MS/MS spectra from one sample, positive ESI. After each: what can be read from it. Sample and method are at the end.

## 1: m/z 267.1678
70.0653[45] [C4H8N+];72.0810[56] [C4H10N+];74.0602[70] [C3H8NO+];84.0808[38] [C5H10N+];86.0964[70] [C5H12N+];120.0808[90] [C8H10N+];129.1023[42] [C6H13N2O+];136.0621[19];154.0838[332] [C6H13NNaO2+];155.0870[24];166.0862[36] [C9H12NO2+];209.0785[14];267.1676[999] [C12H24N2NaO3+ (precursor)]
What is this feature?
[M+Na]+ of C12H24N2O3; a weak lead is Leucylleucine, CC(C)CC(N)C(=O)NC(CC(C)C)C(=O)O or something close to it. Likely class: Carboxylic acids and derivatives. tR 124 s.
Ranked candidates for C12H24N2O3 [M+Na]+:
  Isoleucylisoleucine, CCC(C)C(N)C(=O)NC(C(=O)O)C(C)CC: 0.06
  H-Ile-Leu-OH, CCC(C)C(N)C(=O)NC(CC(C)C)C(=O)O: 0.04
  Leucylleucine, CC(C)CC(N)C(=O)NC(CC(C)C)C(=O)O: 0.04
  none of these: 0.86

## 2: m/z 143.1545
71.0494[56];72.0810[229] [C4H10N+];84.9597[504];85.0761[110] [C4H9N2+];98.0600[86];98.0964[119] [C6H12N+];99.0440[182];100.1120[688] [C6H14N+];102.9703[76];114.1153[999];115.1186[66];120.0238[195];122.0194[55];143.1544[135] [C8H19N2+ (precursor)]
What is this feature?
Ion C8H19N2+, likely [M+H]+ of C8H18N2; structure open. tR 166 s.

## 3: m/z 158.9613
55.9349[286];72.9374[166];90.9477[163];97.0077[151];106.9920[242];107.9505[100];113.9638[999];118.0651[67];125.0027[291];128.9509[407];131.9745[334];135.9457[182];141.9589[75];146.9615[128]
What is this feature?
Likely inorganic or metal-containing ion. tR 101 s.

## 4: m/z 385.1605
70.0654[379] [C4H8N+];72.0812[128] [C4H10N+];84.0445[97] [C4H6NO+];84.0809[181] [C5H10N+];86.0965[287] [C5H12N+];120.0810[999] [C8H10N+];129.1023[216] [C6H13N2O+];134.0966[177] [C9H12N+];144.0811[104] [C10H10N+];162.0912[959] [C10H12NO+];223.1078[264] [C11H15N2O3+];265.1181[442] [C13H17N2O4+];266.1222[98];301.1186[185] [C16H17N2O4+]
What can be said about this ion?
Ion C17H25N2O8+, likely [M+H]+ of C17H24N2O8; structure open. tR 101 s.

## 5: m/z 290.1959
86.0965[999] [C5H12N+];97.0648[475] [C6H9O+];99.0442[201] [C5H7O2+];99.0804[678] [C6H11O+];101.0598[438] [C5H9O2+];104.0530[190];109.0652[256] [C7H9O+];111.0806[295] [C7H11O+];113.0600[189] [C6H9O2+];115.0755[270] [C6H11O2+];123.0806[636] [C8H11O+];127.0756[175] [C7H11O2+];132.1023[177] [C6H14NO2+];169.0860[478]
Best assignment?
Tentative composition C14H28NO5+. tR 174 s.

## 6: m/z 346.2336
70.0654[44] [C4H8N+];72.0810[171] [C4H10N+];86.0965[999] [C5H12N+];87.0999[47];116.0708[144] [C5H10NO2+];129.1024[41] [C6H13N2O+];171.1492[120] [C9H19N2O+];199.1809[443] [C11H23N2O+];200.1844[56];227.1754[119] [C12H23N2O2+]
Annotation?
[M+H]+ of C16H31N3O5; a weak lead is Leu-Leu-Thr, CC(C)CC(N)C(=O)NC(CC(C)C)C(=O)NC(C(=O)O)C(C)O or something close to it. Likely class: Polypeptides. tR 103 s.

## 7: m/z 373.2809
70.0654[96] [C4H8N+];72.0810[61] [C4H10N+];84.0808[672] [C5H10N+];86.0965[734] [C5H12N+];101.1073[58] [C5H13N2+];129.1024[999] [C6H13N2O+];130.1058[75];148.0606[91] [C5H10NO4+];197.1652[98] [C11H21N2O+];199.1809[279] [C11H23N2O+];227.1754[95] [C12H23N2O2+];242.1863[82] [C12H24N3O2+];261.1445[51];373.2808[198] [C18H37N4O4+ (precursor)]
Identity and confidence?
Ion C18H37N4O4+, likely [M+H]+ of C18H36N4O4; structure open. Likely class: Polypeptides. tR 113 s.
Ranked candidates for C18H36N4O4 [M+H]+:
  Lys-Leu-Leu, CC(C)CC(NC(=O)C(CC(C)C)NC(=O)C(N)CCCCN)C(=O)O: 0.08
  Lys-Leu-Ile, CCC(C)C(NC(=O)C(CC(C)C)NC(=O)C(N)CCCCN)C(=O)O: 0.04
  Lys-Ile-Leu, CCC(C)C(NC(=O)C(N)CCCCN)C(=O)NC(CC(C)C)C(=O)O: 0.04
  Lys-Ile-Ile, CCC(C)C(NC(=O)C(NC(=O)C(N)CCCCN)C(C)CC)C(=O)O: 0.04
  none of these: 0.80

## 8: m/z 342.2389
70.0654[181] [C4H8N+];84.0809[61] [C5H10N+];86.0965[938] [C5H12N+];87.0998[55];116.0707[999] [C5H10NO2+];117.0740[59];129.1024[66] [C6H13N2O+];199.1809[435] [C11H23N2O+];200.1845[50];227.1754[152] [C12H23N2O2+]
What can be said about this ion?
[M+H]+ of C17H31N3O4; a weak lead is Ile-Ile-Pro, CCC(C)C(N)C(=O)NC(C(=O)N1CCCC1C(=O)O)C(C)CC or something close to it. Likely class: Carboxylic acids and derivatives. tR 148 s.
Ranked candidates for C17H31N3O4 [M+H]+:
  Ile-Ile-Pro, CCC(C)C(N)C(=O)NC(C(=O)N1CCCC1C(=O)O)C(C)CC: 0.25
  Ile-Leu-Pro, CCC(C)C(N)C(=O)NC(CC(C)C)C(=O)N1CCCC1C(=O)O: 0.08
  Leu-Ile-Pro, CCC(C)C(NC(=O)C(N)CC(C)C)C(=O)N1CCCC1C(=O)O: 0.05
  Leu-Leu-Pro, CC(C)CC(N)C(=O)NC(CC(C)C)C(=O)N1CCCC1C(=O)O: 0.05
  none of these: 0.57

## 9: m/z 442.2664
70.0654[453] [C4H8N+];72.0810[342] [C4H10N+];84.0808[290] [C5H10N+];86.0965[839] [C5H12N+];110.0713[90] [C5H8N3+];116.0707[265] [C5H10NO2+];120.0809[179] [C8H10N+];127.0868[69] [C6H11N2O+];129.1024[999] [C6H13N2O+];130.1061[100];136.0760[176] [C8H10NO+];143.1180[118] [C7H15N2O+];214.1192[76] [C9H16N3O3+];299.2080[67] [C14H27N4O3+]
Annotation?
Ion C20H36N5O6+, likely [M+H]+ of C20H35N5O6; structure open. A better scan would help confirm this. tR 153 s.

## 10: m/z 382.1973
70.0654[195] [C4H8N+];84.0808[86] [C5H10N+];86.0965[297] [C5H12N+];110.0714[81] [C5H8N3+];120.0809[331] [C8H10N+];129.1024[112] [C6H13N2O+];132.1022[146] [C6H14NO2+];136.0760[999] [C8H10NO+];137.0793[103];173.1287[73] [C8H17N2O2+];178.0865[150] [C10H12NO2+];219.1339[212] [C9H19N2O4+];223.1076[274] [C11H15N2O3+];251.1027[160] [C12H15N2O4+]
Identity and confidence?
Ion C18H28N3O6+, likely [M+H]+ of C18H27N3O6; structure open. tR 147 s.
Ranked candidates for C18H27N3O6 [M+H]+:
  Tyr-Ser-Leu, CC(C)CC(NC(=O)C(CO)NC(=O)C(N)Cc1ccc(O)cc1)C(=O)O: 0.30
  Tyr-Ser-Ile, CCC(C)C(NC(=O)C(CO)NC(=O)C(N)Cc1ccc(O)cc1)C(=O)O: 0.03
  none of these: 0.67

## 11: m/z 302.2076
69.0702[40] [C5H9+];75.0555[140] [C2H7N2O+];86.0965[999] [C5H12N+];87.0998[55];132.1021[136] [C6H14NO2+];143.1180[927] [C7H15N2O+];144.1213[69];171.1128[196] [C8H15N2O2+];189.1236[69] [C8H17N2O3+]
Which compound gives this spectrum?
[M+H]+ of C14H27N3O4; a weak lead is Gly-Leu-Ile, CCC(C)C(NC(=O)C(CC(C)C)NC(=O)CN)C(=O)O or something close to it. tR 151 s.
Ranked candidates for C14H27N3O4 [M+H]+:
  Gly-Ile-Ile, CCC(C)C(NC(=O)C(NC(=O)CN)C(C)CC)C(=O)O: 0.17
  Gly-Leu-Ile, CCC(C)C(NC(=O)C(CC(C)C)NC(=O)CN)C(=O)O: 0.05
  Gly-Ile-Leu, CCC(C)C(NC(=O)CN)C(=O)NC(CC(C)C)C(=O)O: 0.04
  none of these: 0.74

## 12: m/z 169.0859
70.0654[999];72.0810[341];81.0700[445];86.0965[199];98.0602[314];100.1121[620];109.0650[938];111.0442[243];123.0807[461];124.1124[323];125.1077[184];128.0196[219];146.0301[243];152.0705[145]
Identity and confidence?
Neutral losses: CH2O2 to 123.0807, C2H4O2 to 109.0650. By mass alone: 123.0807 C8H11O+, 111.0442 C6H7O2+, 109.0650 C7H9O+, 98.0602 C5H8NO+, 81.0700 C6H9+. tR 103 s.

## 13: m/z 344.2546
70.0654[49] [C4H8N+];86.0965[999] [C5H12N+];87.0998[73];116.0708[47] [C5H10NO2+];187.1443[115] [C9H19N2O2+];199.1809[399] [C11H23N2O+];200.1843[68];227.1754[113] [C12H23N2O2+];231.1704[41] [C11H23N2O3+]
Identity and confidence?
[M+H]+ of C17H33N3O4; a weak lead is Leu-Ile-Val, CCC(C)C(NC(=O)C(N)CC(C)C)C(=O)NC(C(=O)O)C(C)C or something close to it. tR 151 s.
Ranked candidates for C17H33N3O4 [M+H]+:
  Leu-Leu-Val, CC(C)CC(N)C(=O)NC(CC(C)C)C(=O)NC(C(=O)O)C(C)C: 0.05
  Ile-Leu-Val, CCC(C)C(N)C(=O)NC(CC(C)C)C(=O)NC(C(=O)O)C(C)C: 0.03
  Leu-Ile-Val, CCC(C)C(NC(=O)C(N)CC(C)C)C(=O)NC(C(=O)O)C(C)C: 0.03
  none of these: 0.89

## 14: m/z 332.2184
70.0654[216] [C4H8N+];72.0810[289] [C4H10N+];74.0602[172] [C3H8NO+];84.0808[162] [C5H10N+];86.0965[999] [C5H12N+];87.0998[91];116.0707[104] [C5H10NO2+];129.1024[136] [C6H13N2O+];142.1228[109] [C8H16NO+];173.1286[212] [C8H17N2O2+];185.1651[104] [C10H21N2O+];187.1444[227] [C9H19N2O2+];215.1389[173] [C10H19N2O3+];219.1339[183] [C9H19N2O4+]
What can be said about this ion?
Ion C15H30N3O5+, likely [M+H]+ of C15H29N3O5; structure open. tR 134 s.
Ranked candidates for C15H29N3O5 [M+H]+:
  Leu-Thr-Val, CC(C)CC(N)C(=O)NC(C(=O)NC(C(=O)O)C(C)C)C(C)O: 0.07
  Val-Thr-Leu, CC(C)CC(NC(=O)C(NC(=O)C(N)C(C)C)C(C)O)C(=O)O: 0.07
  none of these: 0.86

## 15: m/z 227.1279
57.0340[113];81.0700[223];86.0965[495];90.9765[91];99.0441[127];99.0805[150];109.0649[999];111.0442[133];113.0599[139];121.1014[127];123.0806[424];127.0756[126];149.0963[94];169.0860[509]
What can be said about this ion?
Neutral losses: C6H10O4 to 81.0700. By mass alone: 149.0963 C10H13O+, 127.0756 C7H11O2+, 123.0806 C8H11O+, 121.1014 C9H13+, 113.0599 C6H9O2+, 111.0442 C6H7O2+, 109.0649 C7H9O+, 99.0805 C6H11O+, 99.0441 C5H7O2+, 86.0965 C5H12N+, 81.0700 C6H9+, 57.0340 C3H5O+. Commonly read as 86.0965 (leucine or isoleucine immonium), though other structures fit. tR 177 s.

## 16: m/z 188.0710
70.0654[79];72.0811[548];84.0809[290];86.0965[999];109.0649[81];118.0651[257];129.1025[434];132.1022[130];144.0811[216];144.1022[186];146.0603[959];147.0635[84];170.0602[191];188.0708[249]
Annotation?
Tentative composition C11H10NO2+. A better scan would help confirm this. tR 110 s.

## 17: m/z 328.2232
70.0654[359] [C4H8N+];72.0810[281] [C4H10N+];84.0809[67] [C5H10N+];86.0965[728] [C5H12N+];116.0708[999] [C5H10NO2+];117.0741[55];129.1024[53] [C6H13N2O+];185.1651[555] [C10H21N2O+];186.1685[60];187.1444[104] [C9H19N2O2+];213.1600[173] [C11H21N2O2+]
Identity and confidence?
[M+H]+ of C16H29N3O4; a weak lead is Leu-Val-Pro, CC(C)CC(N)C(=O)NC(C(=O)N1CCCC1C(=O)O)C(C)C or something close to it. Likely class: Carboxylic acids and derivatives. tR 118 s.
Ranked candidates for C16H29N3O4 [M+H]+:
  Ile-Val-Pro, CCC(C)C(N)C(=O)NC(C(=O)N1CCCC1C(=O)O)C(C)C: 0.10
  Val-Ile-Pro, CCC(C)C(NC(=O)C(N)C(C)C)C(=O)N1CCCC1C(=O)O: 0.08
  Leu-Val-Pro, CC(C)CC(N)C(=O)NC(C(=O)N1CCCC1C(=O)O)C(C)C: 0.06
  Val-Leu-Pro, CC(C)CC(NC(=O)C(N)C(C)C)C(=O)N1CCCC1C(=O)O: 0.04
  none of these: 0.72

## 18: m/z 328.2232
70.0654[451] [C4H8N+];72.0810[343] [C4H10N+];84.0808[42] [C5H10N+];86.0965[604] [C5H12N+];116.0707[999] [C5H10NO2+];117.0740[53];120.0809[150] [C8H10N+];183.1495[139] [C10H19N2O+];185.1651[450] [C10H21N2O+];186.1685[51];211.1443[47] [C11H19N2O2+];213.1599[150] [C11H21N2O2+];215.1389[69] [C10H19N2O3+]
What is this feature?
[M+H]+ of C16H29N3O4; a weak lead is Leu-Val-Pro, CC(C)CC(N)C(=O)NC(C(=O)N1CCCC1C(=O)O)C(C)C or something close to it. Likely class: Carboxylic acids and derivatives. tR 129 s.
Ranked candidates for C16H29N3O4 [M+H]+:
  Ile-Val-Pro, CCC(C)C(N)C(=O)NC(C(=O)N1CCCC1C(=O)O)C(C)C: 0.10
  Val-Ile-Pro, CCC(C)C(NC(=O)C(N)C(C)C)C(=O)N1CCCC1C(=O)O: 0.08
  Leu-Val-Pro, CC(C)CC(N)C(=O)NC(C(=O)N1CCCC1C(=O)O)C(C)C: 0.06
  Val-Leu-Pro, CC(C)CC(NC(=O)C(N)C(C)C)C(=O)N1CCCC1C(=O)O: 0.04
  none of these: 0.72

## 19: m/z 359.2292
70.0654[110] [C4H8N+];72.0810[161] [C4H10N+];86.0965[999] [C5H12N+];87.0998[45];116.0707[61] [C5H10NO2+];129.1024[40] [C6H13N2O+];131.1181[150] [C6H15N2O+];183.1130[89] [C9H15N2O2+];215.1389[146] [C10H19N2O3+];225.1232[60] [C11H17N2O3+];228.1341[78] [C10H18N3O3+];229.1182[123] [C10H17N2O4+];242.1498[131] [C11H20N3O3+];243.1339[108] [C11H19N2O4+]
Best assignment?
[M+H]+ of C16H30N4O5; a weak lead is Ile-Gln-Val, CCC(C)C(N)C(=O)NC(CCC(N)=O)C(=O)NC(C(=O)O)C(C)C or something close to it. Likely class: Carboxylic acids and derivatives. tR 133 s.
Ranked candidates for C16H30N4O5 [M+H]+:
  Ile-Gln-Val, CCC(C)C(N)C(=O)NC(CCC(N)=O)C(=O)NC(C(=O)O)C(C)C: 0.38
  Leu-Gln-Val, CC(C)CC(N)C(=O)NC(CCC(N)=O)C(=O)NC(C(=O)O)C(C)C: 0.11
  none of these: 0.51

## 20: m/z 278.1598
55.0547[78] [C4H7+];57.0340[115] [C3H5O+];69.0702[171] [C5H9+];70.0654[154];84.0809[78];86.0965[196];97.0648[819] [C6H9O+];101.0598[119] [C5H9O2+];115.0755[999] [C6H11O2+];116.0788[80];120.0809[133];123.0806[82] [C8H11O+];125.0599[163] [C7H9O2+];129.1025[105]
What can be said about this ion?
Tentative composition C12H24NO6+. The call may need more than this one scan. tR 138 s.

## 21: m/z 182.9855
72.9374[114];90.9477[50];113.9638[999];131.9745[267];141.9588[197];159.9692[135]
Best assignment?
Likely inorganic or metal-containing ion. tR 108 s.

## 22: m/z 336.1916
70.0654[58] [C4H8N+];72.0810[675] [C4H10N+];84.0809[44] [C5H10N+];86.0965[90] [C5H12N+];97.0648[45] [C6H9O+];120.0809[299] [C8H10N+];121.0843[54];129.1025[43] [C6H13N2O+];143.1181[999] [C7H15N2O+];144.1214[68];166.0863[264] [C9H12NO2+];167.0895[42];171.1128[306] [C8H15N2O2+];237.1231[42] [C12H17N2O3+]
Annotation?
[M+H]+ of C17H25N3O4; a weak lead is Ala-Val-Phe, CC(N)C(=O)NC(C(=O)NC(Cc1ccccc1)C(=O)O)C(C)C or something close to it. Likely class: Polypeptides. tR 147 s.
Ranked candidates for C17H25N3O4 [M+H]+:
  Ala-Val-Phe, CC(N)C(=O)NC(C(=O)NC(Cc1ccccc1)C(=O)O)C(C)C: 0.25
  Val-Ala-Phe, CC(NC(=O)C(N)C(C)C)C(=O)NC(Cc1ccccc1)C(=O)O: 0.07
  none of these: 0.68

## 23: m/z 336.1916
69.0701[53] [C5H9+];86.0965[999] [C5H12N+];87.0998[45];120.0809[215] [C8H10N+];143.1180[47] [C7H15N2O+];166.0863[222] [C9H12NO2+];171.1127[123] [C8H15N2O2+];177.1023[93] [C10H13N2O+];223.1076[139] [C11H15N2O3+]
Best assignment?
[M+H]+ of C17H25N3O4; a weak lead is Ile-Gly-Phe, CCC(C)C(N)C(=O)NCC(=O)NC(Cc1ccccc1)C(=O)O or something close to it. Likely class: Polypeptides. tR 158 s.
Ranked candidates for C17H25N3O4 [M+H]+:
  Ile-Gly-Phe, CCC(C)C(N)C(=O)NCC(=O)NC(Cc1ccccc1)C(=O)O: 0.61
  Leu-Gly-Phe, CC(C)CC(N)C(=O)NCC(=O)NC(Cc1ccccc1)C(=O)O: 0.15
  none of these: 0.24

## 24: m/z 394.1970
70.0654[104] [C4H8N+];72.0810[89] [C4H10N+];86.0965[999] [C5H12N+];87.0998[67];114.0915[78] [C6H12NO+];120.0809[235] [C8H10N+];128.1072[47] [C7H14NO+];136.0759[69] [C8H10NO+];166.0863[159] [C9H12NO2+];183.1131[117] [C9H15N2O2+];201.1237[111] [C9H17N2O3+];229.1182[164] [C10H17N2O4+];235.1075[49] [C12H15N2O3+];281.1131[111] [C13H17N2O5+]
What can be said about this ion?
Ion C19H28N3O6+, likely [M+H]+ of C19H27N3O6; structure open. tR 160 s.
Ranked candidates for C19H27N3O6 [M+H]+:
  Ile-Asp-Phe, CCC(C)C(N)C(=O)NC(CC(=O)O)C(=O)NC(Cc1ccccc1)C(=O)O: 0.30
  Leu-Asp-Phe, CC(C)CC(N)C(=O)NC(CC(=O)O)C(=O)NC(Cc1ccccc1)C(=O)O: 0.12
  none of these: 0.58

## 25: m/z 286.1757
70.0654[645] [C4H8N+];72.0810[146] [C4H10N+];75.0555[65] [C2H7N2O+];86.0965[436] [C5H12N+];116.0707[999] [C5H10NO2+];117.0740[50];127.0867[107] [C6H11N2O+];129.1022[71] [C6H13N2O+];143.1181[337] [C7H15N2O+];155.0816[68] [C7H11N2O2+];171.1130[47] [C8H15N2O2+];173.0922[72] [C7H13N2O3+];286.1760[41] [C13H24N3O4+ (precursor)]
What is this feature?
[M+H]+ of C13H23N3O4; a weak lead is Ala-Val-Pro, CC(N)C(=O)NC(C(=O)N1CCCC1C(=O)O)C(C)C or something close to it. Likely class: Carboxylic acids and derivatives. tR 101 s.
Ranked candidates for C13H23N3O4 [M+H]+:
  Ala-Val-Pro, CC(N)C(=O)NC(C(=O)N1CCCC1C(=O)O)C(C)C: 0.32
  Val-Ala-Pro, CC(NC(=O)C(N)C(C)C)C(=O)N1CCCC1C(=O)O: 0.04
  CC(C)CC(N)C(=O)NCC(=O)N1CCCC1C(=O)O: 0.04
  none of these: 0.60

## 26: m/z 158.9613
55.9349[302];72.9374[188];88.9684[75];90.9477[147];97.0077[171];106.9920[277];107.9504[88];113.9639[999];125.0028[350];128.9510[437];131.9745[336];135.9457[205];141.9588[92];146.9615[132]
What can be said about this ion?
Likely inorganic or metal-containing ion. tR 111 s.

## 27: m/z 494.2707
60.0448[93] [C2H6NO+];70.0654[307] [C4H8N+];72.0810[105] [C4H10N+];84.0808[85] [C5H10N+];86.0965[999] [C5H12N+];120.0810[160] [C8H10N+];128.1072[745] [C7H14NO+];136.0760[117] [C8H10NO+];182.0814[95] [C9H12NO3+];199.1809[143] [C11H23N2O+];212.1281[88] [C11H18NO3+];213.1237[88] [C10H17N2O3+];241.1909[428] [C13H25N2O2+];269.1859[183] [C14H25N2O3+]
Best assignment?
Tentative composition C21H40N3O10+. tR 158 s.

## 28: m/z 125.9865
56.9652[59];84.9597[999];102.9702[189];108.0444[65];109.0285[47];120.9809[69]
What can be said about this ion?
Likely calcium adduct ion: CaC3H4NO2+. tR 116 s.

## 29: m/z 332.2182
60.0448[62] [C2H6NO+];86.0965[320] [C5H12N+];87.0553[85] [C3H7N2O+];128.1071[71] [C7H14NO+];173.1286[999] [C8H17N2O2+];174.1319[95];201.1237[145] [C9H17N2O3+]
What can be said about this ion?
[M+H]+ of C15H29N3O5; a weak lead is Ser-Ile-Leu, CCC(C)C(NC(=O)C(N)CO)C(=O)NC(CC(C)C)C(=O)O or something close to it. Likely class: Carboxylic acids and derivatives. tR 149 s.
Ranked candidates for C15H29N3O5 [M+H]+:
  Ser-Ile-Ile, CCC(C)C(NC(=O)C(NC(=O)C(N)CO)C(C)CC)C(=O)O: 0.16
  Ser-Ile-Leu, CCC(C)C(NC(=O)C(N)CO)C(=O)NC(CC(C)C)C(=O)O: 0.10
  Ser-Leu-Leu, CC(C)CC(NC(=O)C(CC(C)C)NC(=O)C(N)CO)C(=O)O: 0.04
  Ser-Leu-Ile, CCC(C)C(NC(=O)C(CC(C)C)NC(=O)C(N)CO)C(=O)O: 0.04
  none of these: 0.66

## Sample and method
Organism: Bacteroides thetatiotaomicron
MS platform: Q Exactive
Preparation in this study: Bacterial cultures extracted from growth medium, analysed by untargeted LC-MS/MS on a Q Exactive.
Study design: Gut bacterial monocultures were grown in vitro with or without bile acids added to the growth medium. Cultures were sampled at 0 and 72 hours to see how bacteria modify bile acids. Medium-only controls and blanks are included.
Treatment: bile acids added
Time: 72 h
Material: bacterial culture
Strain: G000011065 | Bacteroides thetaiotaomicron ATCC 29741
Title: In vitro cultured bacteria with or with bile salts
